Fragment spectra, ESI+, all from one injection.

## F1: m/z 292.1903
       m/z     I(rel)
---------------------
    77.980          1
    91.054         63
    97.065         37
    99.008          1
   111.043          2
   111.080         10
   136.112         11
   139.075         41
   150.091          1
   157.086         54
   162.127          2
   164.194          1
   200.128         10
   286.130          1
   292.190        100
Best ion formula, uncertain: C17H26NO3+. Observed at 2.0 min.

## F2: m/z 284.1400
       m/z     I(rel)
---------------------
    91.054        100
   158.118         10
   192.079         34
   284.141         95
Best ion formula, uncertain: C15H23ClNO2+. A better scan would help confirm this. Observed at 2.1 min.

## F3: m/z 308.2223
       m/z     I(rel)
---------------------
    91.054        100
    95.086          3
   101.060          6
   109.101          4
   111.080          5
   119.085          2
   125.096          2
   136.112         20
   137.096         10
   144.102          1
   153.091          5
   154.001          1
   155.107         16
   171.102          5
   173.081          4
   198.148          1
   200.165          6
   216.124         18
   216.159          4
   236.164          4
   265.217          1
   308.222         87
Fragments with one fitting formula: 155.107 C9H15O2+, 137.096 C9H13O+, 136.112 C9H14N+, 101.060 C5H9O2+, 91.054 C7H7+. Formula candidates: C18H30NO3+ 0.77. Observed at 2.2 min.

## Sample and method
Sample origin: Cucumis melo
Mass spectrometer: Q Exactive
Material: root, start section
Time: 5 days
Title: bacterized roots
Keywords: Bacterized melon roots
